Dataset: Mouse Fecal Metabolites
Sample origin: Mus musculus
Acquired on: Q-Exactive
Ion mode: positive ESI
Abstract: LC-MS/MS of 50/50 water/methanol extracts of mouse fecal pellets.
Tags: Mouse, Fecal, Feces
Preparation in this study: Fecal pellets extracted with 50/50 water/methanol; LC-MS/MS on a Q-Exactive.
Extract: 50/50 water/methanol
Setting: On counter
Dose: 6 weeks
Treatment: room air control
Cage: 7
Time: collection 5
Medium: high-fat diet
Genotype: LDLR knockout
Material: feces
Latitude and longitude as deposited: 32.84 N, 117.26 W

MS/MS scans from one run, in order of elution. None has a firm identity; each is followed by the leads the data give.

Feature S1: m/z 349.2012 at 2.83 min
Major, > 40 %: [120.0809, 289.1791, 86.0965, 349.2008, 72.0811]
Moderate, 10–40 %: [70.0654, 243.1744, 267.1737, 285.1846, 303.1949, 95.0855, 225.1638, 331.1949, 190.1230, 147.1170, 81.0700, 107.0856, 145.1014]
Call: Losses from the precursor: CH2O2 to 303.1949, C2H4O2 to 289.1791, CH2O2 + H2O to 285.1846. Low-mass fragments fit 147.1170 C11H15+, 145.1014 C11H13+, 120.0809 C8H10N+, 107.0856 C8H11+, 95.0855 C7H11+, 86.0965 C5H12N+, 81.0700 C6H9+, 72.0811 C4H10N+, 70.0654 C4H8N+. Commonly read as 120.0809 (phenylalanine immonium), 86.0965 (leucine or isoleucine immonium), 70.0654 (proline immonium), though other structures fit.

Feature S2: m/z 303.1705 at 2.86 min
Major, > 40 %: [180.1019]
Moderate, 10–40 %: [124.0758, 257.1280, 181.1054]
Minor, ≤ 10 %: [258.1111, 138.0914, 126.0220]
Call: Ion formula probably C17H23N2O3+. Confidence 0.53.
Assigned peaks: 258.1111 = C15H16NO3+ (loss of C2H7N) | 257.1280 = C15H17N2O2+ (loss of C2H6O) | 180.1019 = C10H14NO2+ | 138.0914 = C8H12NO+ | 124.0758 = C7H10NO+

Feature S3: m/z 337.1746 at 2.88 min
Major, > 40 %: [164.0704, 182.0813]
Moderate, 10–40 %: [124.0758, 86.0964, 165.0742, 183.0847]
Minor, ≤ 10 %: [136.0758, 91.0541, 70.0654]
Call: Likely formula C17H24N2O5 ([M+H]+, ion C17H25N2O5+). This scan alone may not settle the call. Confidence 0.78.
Assigned peaks: 182.0813 = C9H12NO3+ | 164.0704 = C9H10NO2+ | 136.0758 = C8H10NO+ | 124.0758 = C7H10NO+ | 91.0541 = C7H7+ | 86.0964 = C5H12N+ | 70.0654 = C4H8N+

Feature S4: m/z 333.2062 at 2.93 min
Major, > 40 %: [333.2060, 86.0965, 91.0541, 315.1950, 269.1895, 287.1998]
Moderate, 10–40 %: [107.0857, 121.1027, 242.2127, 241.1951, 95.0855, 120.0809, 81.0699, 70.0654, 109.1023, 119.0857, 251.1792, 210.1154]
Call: Losses from the precursor: H2O to 315.1950, CH2O2 to 287.1998, CH2O2 + H2O to 269.1895. Low-mass fragments fit 120.0809 C8H10N+, 119.0857 C9H11+, 109.1023 C8H13+, 107.0857 C8H11+, 95.0855 C7H11+, 91.0541 C7H7+, 86.0965 C5H12N+, 81.0699 C6H9+, 70.0654 C4H8N+. Commonly read as 120.0809 (phenylalanine immonium), 91.0541 (benzyl or tropylium), 86.0965 (leucine or isoleucine immonium), though other structures fit.

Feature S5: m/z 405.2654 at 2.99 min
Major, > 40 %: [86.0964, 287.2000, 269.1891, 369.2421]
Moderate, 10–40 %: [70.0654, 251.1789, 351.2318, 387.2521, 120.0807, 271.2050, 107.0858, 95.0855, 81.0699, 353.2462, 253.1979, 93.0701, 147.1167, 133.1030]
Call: Low-mass fragments fit 147.1167 C11H15+, 120.0807 C8H10N+, 107.0858 C8H11+, 95.0855 C7H11+, 93.0701 C7H9+, 86.0964 C5H12N+, 81.0699 C6H9+, 70.0654 C4H8N+. Commonly read as 120.0807 (phenylalanine immonium), 86.0964 (leucine or isoleucine immonium), 70.0654 (proline immonium), though other structures fit.

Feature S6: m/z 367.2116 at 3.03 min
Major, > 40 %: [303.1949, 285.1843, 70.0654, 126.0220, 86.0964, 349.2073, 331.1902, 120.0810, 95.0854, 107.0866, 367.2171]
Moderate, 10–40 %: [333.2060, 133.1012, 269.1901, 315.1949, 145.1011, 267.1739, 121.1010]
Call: Losses from the precursor: 2 H2O to 331.1902, CH2O2 + H2O to 303.1949. Low-mass fragments fit 145.1011 C11H13+, 133.1012 C10H13+, 121.1010 C9H13+, 120.0810 C8H10N+, 107.0866 C8H11+, 95.0854 C7H11+, 86.0964 C5H12N+, 70.0654 C4H8N+. Commonly read as 120.0810 (phenylalanine immonium), 86.0964 (leucine or isoleucine immonium), 70.0654 (proline immonium), though other structures fit. Ranked ion formulas (unconfirmed): C21H27N4O2+ (score 0.09, explains 95%).

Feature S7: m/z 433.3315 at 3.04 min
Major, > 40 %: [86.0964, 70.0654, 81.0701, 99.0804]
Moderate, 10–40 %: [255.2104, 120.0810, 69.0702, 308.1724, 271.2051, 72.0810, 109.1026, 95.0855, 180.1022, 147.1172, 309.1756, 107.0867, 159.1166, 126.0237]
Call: Low-mass fragments fit 159.1166 C12H15+, 147.1172 C11H15+, 120.0810 C8H10N+, 107.0867 C8H11+, 95.0855 C7H11+, 86.0964 C5H12N+, 81.0701 C6H9+, 72.0810 C4H10N+, 70.0654 C4H8N+, 69.0702 C5H9+. Commonly read as 120.0810 (phenylalanine immonium), 86.0964 (leucine or isoleucine immonium), 70.0654 (proline immonium), though other structures fit.

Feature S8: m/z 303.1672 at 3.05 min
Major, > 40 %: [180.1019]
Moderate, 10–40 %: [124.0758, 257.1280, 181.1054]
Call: Ion formula probably C12H23N4O5+. Possibly formed in the source. Confidence 0.87.
Assigned peaks: 180.1019 = C10H14NO2+ | 124.0758 = C7H10NO+

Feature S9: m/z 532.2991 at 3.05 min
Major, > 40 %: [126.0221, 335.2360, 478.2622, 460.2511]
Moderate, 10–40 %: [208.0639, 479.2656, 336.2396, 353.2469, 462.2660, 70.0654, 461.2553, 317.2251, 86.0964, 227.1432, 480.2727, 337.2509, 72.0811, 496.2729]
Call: Low-mass fragments fit 86.0964 C5H12N+, 72.0811 C4H10N+, 70.0654 C4H8N+. Commonly read as 86.0964 (leucine or isoleucine immonium), 70.0654 (proline immonium), though other structures fit.

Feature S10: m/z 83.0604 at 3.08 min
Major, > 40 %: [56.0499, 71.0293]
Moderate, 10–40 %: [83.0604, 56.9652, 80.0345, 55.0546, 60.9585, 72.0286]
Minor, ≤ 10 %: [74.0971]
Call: The ion is C4H7N2+. This scan alone may not settle the call.

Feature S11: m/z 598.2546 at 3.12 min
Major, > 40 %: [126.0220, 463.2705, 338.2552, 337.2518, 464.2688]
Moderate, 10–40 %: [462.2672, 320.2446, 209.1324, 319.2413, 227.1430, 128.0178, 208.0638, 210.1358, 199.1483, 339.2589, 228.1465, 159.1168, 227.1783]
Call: Low-mass fragments fit 159.1168 C12H15+.

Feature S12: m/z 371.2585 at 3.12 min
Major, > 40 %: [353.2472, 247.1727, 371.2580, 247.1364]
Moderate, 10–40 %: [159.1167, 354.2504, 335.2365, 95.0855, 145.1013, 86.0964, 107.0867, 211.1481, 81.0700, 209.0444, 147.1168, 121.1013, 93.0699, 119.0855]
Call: Losses from the precursor: H2O to 353.2472, 2 H2O to 335.2365. Low-mass fragments fit 159.1167 C12H15+, 147.1168 C11H15+, 145.1013 C11H13+, 121.1013 C9H13+, 119.0855 C9H11+, 107.0867 C8H11+, 95.0855 C7H11+, 93.0699 C7H9+, 86.0964 C5H12N+, 81.0700 C6H9+. Commonly read as 86.0964 (leucine or isoleucine immonium), though other structures fit.

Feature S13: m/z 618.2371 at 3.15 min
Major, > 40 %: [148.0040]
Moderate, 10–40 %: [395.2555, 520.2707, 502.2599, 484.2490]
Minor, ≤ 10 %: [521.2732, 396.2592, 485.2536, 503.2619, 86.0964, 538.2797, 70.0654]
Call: [M+Na]+ of C26H45NO10S2; a weak lead is 3-Sulfocholyltaurine, CC(CCC(=O)NCCS(=O)(=O)O)C1CCC2C3C(O)CC4CC(OS(=O)(=O)O)CCC4(C)C3CC(O)C12C or something close to it. Confidence 0.52.
Chance of each structure for C26H45NO10S2 [M+Na]+: 0.14 3-Sulfocholyltaurine, CC(CCC(=O)NCCS(=O)(=O)O)C1CCC2C3C(O)CC4CC(OS(=O)(=O)O)CCC4(C)C3CC(O)C12C | 0.09 CC(CCC(=O)NCCS(=O)(=O)O)C1CCC2C3C(OS(=O)(=O)O)CC4CC(O)CCC4(C)C3CC(O)C12C | 0.07 CC(CCC(=O)NCCS(=O)(=O)O)C1CCC2C3C(OS(=O)(=O)O)C(O)C4CC(O)CCC4(C)C3CCC12C | 0.70 other
Assigned peaks: 538.2797 = C26H45NNaO7S+ (loss of SO3) | 520.2707 = C26H43NNaO6S+ (loss of H2O4S) | 86.0964 = C5H12N+ | 70.0654 = C4H8N+

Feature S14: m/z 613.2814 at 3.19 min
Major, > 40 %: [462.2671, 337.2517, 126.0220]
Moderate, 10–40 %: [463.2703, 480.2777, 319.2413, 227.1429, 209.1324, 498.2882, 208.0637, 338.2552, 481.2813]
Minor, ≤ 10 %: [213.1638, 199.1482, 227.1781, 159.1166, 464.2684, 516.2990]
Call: [M+NH4]+ of C26H45NO10S2; a weak lead is 3-Sulfocholyltaurine, CC(CCC(=O)NCCS(=O)(=O)O)C1CCC2C3C(O)CC4CC(OS(=O)(=O)O)CCC4(C)C3CC(O)C12C or something close to it. Confidence 0.52.
Chance of each structure for C26H45NO10S2 [M+NH4]+: 0.28 3-Sulfocholyltaurine, CC(CCC(=O)NCCS(=O)(=O)O)C1CCC2C3C(O)CC4CC(OS(=O)(=O)O)CCC4(C)C3CC(O)C12C | 0.14 CC(CCC(=O)NCCS(=O)(=O)O)C1CCC2C3C(OS(=O)(=O)O)CC4CC(O)CCC4(C)C3CC(O)C12C | 0.03 CC(CCC(=O)NCCS(=O)(=O)O)C1CCC2C3C(O)CC4CC(O)CCC4(C)C3CC(OS(=O)(=O)O)C12C (in silico) | 0.55 other
Assigned peaks: 516.2990 = C26H46NO7S+ (loss of H3NO3S) | 480.2777 = C22H42NO10+ | 464.2684 = C22H42NO7S+ | 462.2671 = C22H40NO9+ | 227.1781 = C17H23+ | 227.1429 = C16H19O+ | 213.1638 = C16H21+ | 208.0637 = C7H14NO4S+ | 199.1482 = C15H19+ | 159.1166 = C12H15+ | 126.0220 = C2H8NO3S+

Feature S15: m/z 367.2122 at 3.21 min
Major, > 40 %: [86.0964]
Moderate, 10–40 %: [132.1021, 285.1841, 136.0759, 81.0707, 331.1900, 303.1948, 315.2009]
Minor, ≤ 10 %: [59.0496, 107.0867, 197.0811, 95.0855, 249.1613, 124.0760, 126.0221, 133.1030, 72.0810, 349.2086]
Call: Losses from the precursor: 2 H2O to 331.1900, CH2O2 + H2O to 303.1948. Low-mass fragments fit 107.0867 C8H11+, 95.0855 C7H11+, 86.0964 C5H12N+, 81.0707 C6H9+, 72.0810 C4H10N+, 59.0496 C3H7O+. Commonly read as 86.0964 (leucine or isoleucine immonium), though other structures fit. Ranked ion formulas (unconfirmed): C21H27N4O2+ (score 0.33, explains 84%).

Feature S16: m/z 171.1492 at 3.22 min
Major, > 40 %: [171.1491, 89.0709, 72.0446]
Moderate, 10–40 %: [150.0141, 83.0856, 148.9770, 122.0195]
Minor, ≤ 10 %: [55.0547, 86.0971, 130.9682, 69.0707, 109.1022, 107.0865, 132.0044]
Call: [M+H]+ of C9H18N2O; best candidate, uncertain: 3-Cyclohexyl-1,1-dimethylurea, CN(C)C(=O)NC1CCCCC1. Confidence 0.63.
Chance of each structure for C9H18N2O [M+H]+: 0.63 3-Cyclohexyl-1,1-dimethylurea, CN(C)C(=O)NC1CCCCC1 | 0.37 other
Assigned peaks: 171.1491 = precursor | 109.1022 = C8H13+ (loss of CH6N2O) | 107.0865 = C8H11+ (loss of CH8N2O) | 89.0709 = C3H9N2O+ (loss of C6H10) | 86.0971 = C5H12N+ (loss of C4H7NO) | 83.0856 = C6H11+ (loss of C3H8N2O) | 72.0446 = C3H6NO+ (loss of C6H13N) | 69.0707 = C5H9+ | 55.0547 = C4H7+

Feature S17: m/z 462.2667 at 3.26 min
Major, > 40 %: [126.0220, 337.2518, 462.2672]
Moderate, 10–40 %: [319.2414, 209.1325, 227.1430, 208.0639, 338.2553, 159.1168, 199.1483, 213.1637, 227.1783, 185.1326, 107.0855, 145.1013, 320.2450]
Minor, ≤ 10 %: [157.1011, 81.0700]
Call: Ion formula probably C26H40NO4S+. Confidence 0.64.
Assigned peaks: 462.2672 = precursor | 337.2518 = C24H33O+ | 319.2414 = C24H31+ | 227.1783 = C17H23+ | 227.1430 = C16H19O+ | 213.1637 = C16H21+ | 209.1325 = C16H17+ | 208.0639 = C7H14NO4S+ | 199.1483 = C15H19+ | 185.1326 = C14H17+ | 159.1168 = C12H15+ | 157.1011 = C12H13+ | 145.1013 = C11H13+ | 126.0220 = C2H8NO3S+ | 107.0855 = C8H11+ | 81.0700 = C6H9+

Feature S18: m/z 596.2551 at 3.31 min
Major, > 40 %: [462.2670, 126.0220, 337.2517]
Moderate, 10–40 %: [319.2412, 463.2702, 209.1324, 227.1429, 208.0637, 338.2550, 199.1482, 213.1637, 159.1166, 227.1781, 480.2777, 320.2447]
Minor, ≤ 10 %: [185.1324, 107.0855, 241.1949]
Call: [M+H]+ of C26H45NO10S2; a weak lead is 3-Sulfocholyltaurine, CC(CCC(=O)NCCS(=O)(=O)O)C1CCC2C3C(O)CC4CC(OS(=O)(=O)O)CCC4(C)C3CC(O)C12C or something close to it. Confidence 0.52.
Chance of each structure for C26H45NO10S2 [M+H]+: 0.40 3-Sulfocholyltaurine, CC(CCC(=O)NCCS(=O)(=O)O)C1CCC2C3C(O)CC4CC(OS(=O)(=O)O)CCC4(C)C3CC(O)C12C | 0.13 CC(CCC(=O)NCCS(=O)(=O)O)C1CCC2C3C(OS(=O)(=O)O)CC4CC(O)CCC4(C)C3CC(O)C12C | 0.06 CC(CCC(=O)NCCS(=O)(=O)O)C1CCC2C3C(OS(=O)(=O)O)C(O)C4CC(O)CCC4(C)C3CCC12C | 0.41 other
Assigned peaks: 480.2777 = C22H42NO10+ | 462.2670 = C22H40NO9+ | 337.2517 = C24H33O+ | 319.2412 = C24H31+ | 241.1949 = C18H25+ | 227.1781 = C17H23+ | 227.1429 = C16H19O+ | 213.1637 = C16H21+ | 209.1324 = C16H17+ | 208.0637 = C7H14NO4S+ | 199.1482 = C15H19+ | 185.1324 = C14H17+ | 159.1166 = C12H15+ | 126.0220 = C2H8NO3S+ | 107.0855 = C8H11+

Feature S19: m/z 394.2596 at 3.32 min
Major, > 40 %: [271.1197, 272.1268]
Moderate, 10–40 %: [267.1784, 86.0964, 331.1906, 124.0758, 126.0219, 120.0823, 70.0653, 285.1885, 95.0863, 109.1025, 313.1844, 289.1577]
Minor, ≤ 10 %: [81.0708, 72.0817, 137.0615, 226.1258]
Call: The ion is C22H36NO5+. This scan alone may not settle the call. Some main peaks are unassigned, so the spectrum may be mixed.

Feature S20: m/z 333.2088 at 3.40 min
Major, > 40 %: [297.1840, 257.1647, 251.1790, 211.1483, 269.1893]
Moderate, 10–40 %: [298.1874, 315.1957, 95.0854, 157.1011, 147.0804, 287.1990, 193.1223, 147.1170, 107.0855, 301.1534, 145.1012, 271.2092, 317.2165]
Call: Low-mass fragments fit 157.1011 C12H13+, 147.1170 C11H15+, 145.1012 C11H13+, 107.0855 C8H11+, 95.0854 C7H11+.

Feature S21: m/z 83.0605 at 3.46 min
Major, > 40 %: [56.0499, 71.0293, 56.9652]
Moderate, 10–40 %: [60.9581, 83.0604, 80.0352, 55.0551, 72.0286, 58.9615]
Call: The ion is C4H7N2+. This scan alone may not settle the call. Some main peaks are unassigned, so the spectrum may be mixed.

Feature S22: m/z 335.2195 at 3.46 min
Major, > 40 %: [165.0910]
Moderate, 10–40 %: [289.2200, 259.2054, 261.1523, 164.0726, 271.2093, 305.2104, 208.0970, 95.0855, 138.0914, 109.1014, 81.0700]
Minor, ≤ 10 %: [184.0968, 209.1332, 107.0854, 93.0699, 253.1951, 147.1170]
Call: Likely formula C20H30O4 ([M+H]+, ion C20H31O4+). Confidence 0.85.
Assigned peaks: 305.2104 = C19H29O3+ (loss of CH2O) | 259.2054 = C18H27O+ (loss of C2H4O3) | 253.1951 = C19H25+ (loss of CH6O4) | 165.0910 = C10H13O2+ | 147.1170 = C11H15+ | 109.1014 = C8H13+ | 107.0854 = C8H11+ | 95.0855 = C7H11+ | 93.0699 = C7H9+ | 81.0700 = C6H9+

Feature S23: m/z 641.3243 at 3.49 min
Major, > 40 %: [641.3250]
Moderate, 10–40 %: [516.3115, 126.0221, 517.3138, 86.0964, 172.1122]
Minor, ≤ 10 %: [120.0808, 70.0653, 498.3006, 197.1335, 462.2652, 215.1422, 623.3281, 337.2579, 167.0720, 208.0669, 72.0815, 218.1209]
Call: Low-mass fragments fit 172.1122 C12H14N+, 120.0808 C8H10N+, 86.0964 C5H12N+, 72.0815 C4H10N+, 70.0653 C4H8N+. Commonly read as 120.0808 (phenylalanine immonium), 86.0964 (leucine or isoleucine immonium), 70.0653 (proline immonium), though other structures fit.

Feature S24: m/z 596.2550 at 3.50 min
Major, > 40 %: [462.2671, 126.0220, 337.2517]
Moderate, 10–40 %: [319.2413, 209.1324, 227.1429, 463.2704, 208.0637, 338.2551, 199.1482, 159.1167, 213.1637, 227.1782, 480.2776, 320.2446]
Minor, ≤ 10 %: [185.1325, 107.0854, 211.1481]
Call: [M+H]+ of C26H45NO10S2; a weak lead is 3-Sulfocholyltaurine, CC(CCC(=O)NCCS(=O)(=O)O)C1CCC2C3C(O)CC4CC(OS(=O)(=O)O)CCC4(C)C3CC(O)C12C or something close to it. Confidence 0.52.
Chance of each structure for C26H45NO10S2 [M+H]+: 0.40 3-Sulfocholyltaurine, CC(CCC(=O)NCCS(=O)(=O)O)C1CCC2C3C(O)CC4CC(OS(=O)(=O)O)CCC4(C)C3CC(O)C12C | 0.13 CC(CCC(=O)NCCS(=O)(=O)O)C1CCC2C3C(OS(=O)(=O)O)CC4CC(O)CCC4(C)C3CC(O)C12C | 0.06 CC(CCC(=O)NCCS(=O)(=O)O)C1CCC2C3C(OS(=O)(=O)O)C(O)C4CC(O)CCC4(C)C3CCC12C | 0.41 other
Assigned peaks: 480.2776 = C22H42NO10+ | 462.2671 = C22H40NO9+ | 337.2517 = C24H33O+ | 319.2413 = C24H31+ | 227.1782 = C17H23+ | 227.1429 = C16H19O+ | 213.1637 = C16H21+ | 211.1481 = C16H19+ | 209.1324 = C16H17+ | 208.0637 = C7H14NO4S+ | 199.1482 = C15H19+ | 185.1325 = C14H17+ | 159.1167 = C12H15+ | 126.0220 = C2H8NO3S+ | 107.0854 = C8H11+

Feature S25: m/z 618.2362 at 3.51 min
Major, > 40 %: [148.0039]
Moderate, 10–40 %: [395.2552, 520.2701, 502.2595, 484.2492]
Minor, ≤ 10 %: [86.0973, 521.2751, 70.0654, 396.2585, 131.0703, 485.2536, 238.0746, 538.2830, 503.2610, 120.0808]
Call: [M+Na]+ of C26H45NO10S2; a weak lead is CC(CCC(=O)NCCS(=O)(=O)O)C1CCC2C3C(OS(=O)(=O)O)C(O)C4CC(O)CCC4(C)C3CCC12C or something close to it. Likely class: Steroids and steroid derivatives. Confidence 0.51.
Assigned peaks: 538.2830 = C26H45NNaO7S+ (loss of SO3) | 520.2701 = C26H43NNaO6S+ (loss of H2O4S) | 238.0746 = C8H16NO5S+ | 131.0703 = C6H11O3+ | 120.0808 = C8H10N+ | 86.0973 = C5H12N+ | 70.0654 = C4H8N+
